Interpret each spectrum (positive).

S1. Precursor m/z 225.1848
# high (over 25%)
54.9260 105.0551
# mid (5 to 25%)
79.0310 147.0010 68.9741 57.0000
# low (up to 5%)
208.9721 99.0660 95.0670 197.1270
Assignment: Composition C14H25O2+; not identified further. A better scan would help confirm this. Some main peaks are unassigned, so the spectrum may be mixed. Eluted at 0.6 min.

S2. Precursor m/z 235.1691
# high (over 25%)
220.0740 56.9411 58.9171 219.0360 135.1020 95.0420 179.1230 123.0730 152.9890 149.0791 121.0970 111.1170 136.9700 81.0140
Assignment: Tentative composition C15H23O2+. Some main peaks are unassigned, so the spectrum may be mixed. Eluted at 0.6 min.

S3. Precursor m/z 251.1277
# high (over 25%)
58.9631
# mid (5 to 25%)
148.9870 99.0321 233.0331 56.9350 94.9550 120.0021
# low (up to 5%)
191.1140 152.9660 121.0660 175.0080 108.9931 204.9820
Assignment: Composition C14H19O4+; not identified further. A better scan would help confirm this. Some main peaks are unassigned, so the spectrum may be mixed. Eluted at 0.7 min.

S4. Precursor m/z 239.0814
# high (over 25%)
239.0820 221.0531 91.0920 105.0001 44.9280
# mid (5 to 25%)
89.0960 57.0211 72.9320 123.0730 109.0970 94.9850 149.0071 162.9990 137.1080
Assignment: No annotation. Eluted at 0.6 min.

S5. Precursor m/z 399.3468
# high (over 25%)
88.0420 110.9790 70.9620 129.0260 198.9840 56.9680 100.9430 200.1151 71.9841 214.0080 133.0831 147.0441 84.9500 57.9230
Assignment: Tentative composition C24H47O4+. Some main peaks are unassigned, so the spectrum may be mixed. Eluted at 0.6 min.

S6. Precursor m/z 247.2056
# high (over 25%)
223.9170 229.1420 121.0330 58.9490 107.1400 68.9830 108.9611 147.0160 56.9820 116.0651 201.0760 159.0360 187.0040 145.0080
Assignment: No confident match or formula. Eluted at 0.7 min.

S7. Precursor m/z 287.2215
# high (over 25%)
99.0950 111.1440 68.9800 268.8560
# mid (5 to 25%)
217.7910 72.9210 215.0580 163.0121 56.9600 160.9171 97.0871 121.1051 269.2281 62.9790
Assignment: Tentative composition C16H31O4+. This ion alone may not settle the call. Some main peaks are unassigned, so the spectrum may be mixed. Eluted at 0.6 min.

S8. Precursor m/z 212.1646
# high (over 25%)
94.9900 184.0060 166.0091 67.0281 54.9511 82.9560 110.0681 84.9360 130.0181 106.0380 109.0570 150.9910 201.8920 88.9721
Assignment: Tentative composition C12H22NO2+. Eluted at 0.7 min.

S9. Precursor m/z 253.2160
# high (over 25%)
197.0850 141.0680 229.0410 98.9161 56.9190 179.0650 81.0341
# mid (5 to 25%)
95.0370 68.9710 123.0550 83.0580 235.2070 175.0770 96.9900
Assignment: Not annotated. Eluted at 0.6 min.

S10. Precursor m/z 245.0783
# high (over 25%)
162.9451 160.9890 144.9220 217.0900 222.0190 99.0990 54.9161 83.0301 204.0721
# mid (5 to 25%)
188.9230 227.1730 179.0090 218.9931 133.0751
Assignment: Unknown. Eluted at 0.7 min.

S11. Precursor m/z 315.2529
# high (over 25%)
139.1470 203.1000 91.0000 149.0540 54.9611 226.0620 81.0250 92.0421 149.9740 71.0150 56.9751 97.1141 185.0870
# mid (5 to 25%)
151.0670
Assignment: Tentative composition C18H35O4+. Some main peaks are unassigned, so the spectrum may be mixed. Eluted at 0.7 min.

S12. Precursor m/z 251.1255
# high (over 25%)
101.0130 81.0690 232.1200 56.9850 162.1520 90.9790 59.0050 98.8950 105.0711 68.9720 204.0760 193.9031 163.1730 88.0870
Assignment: No annotation. Eluted at 0.7 min.

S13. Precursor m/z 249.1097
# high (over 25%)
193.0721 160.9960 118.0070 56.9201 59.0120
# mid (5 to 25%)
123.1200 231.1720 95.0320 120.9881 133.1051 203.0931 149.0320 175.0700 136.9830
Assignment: Composition C12H18NaO4+; not identified further. This ion alone may not settle the call. Some main peaks are unassigned, so the spectrum may be mixed. Eluted at 0.7 min.

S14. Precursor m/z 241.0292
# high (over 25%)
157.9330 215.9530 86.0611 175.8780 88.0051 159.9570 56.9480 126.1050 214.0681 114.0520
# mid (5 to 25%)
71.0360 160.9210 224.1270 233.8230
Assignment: Unknown. Eluted at 0.6 min.

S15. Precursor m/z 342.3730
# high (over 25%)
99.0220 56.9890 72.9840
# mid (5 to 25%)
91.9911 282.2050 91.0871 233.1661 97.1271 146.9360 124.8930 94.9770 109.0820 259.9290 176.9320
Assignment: Tentative composition C22H48NO+. Some main peaks are unassigned, so the spectrum may be mixed. Eluted at 0.7 min.

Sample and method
Sample origin: Homo sapiens
Acquired on: Orbitrap Eclipse
Preparation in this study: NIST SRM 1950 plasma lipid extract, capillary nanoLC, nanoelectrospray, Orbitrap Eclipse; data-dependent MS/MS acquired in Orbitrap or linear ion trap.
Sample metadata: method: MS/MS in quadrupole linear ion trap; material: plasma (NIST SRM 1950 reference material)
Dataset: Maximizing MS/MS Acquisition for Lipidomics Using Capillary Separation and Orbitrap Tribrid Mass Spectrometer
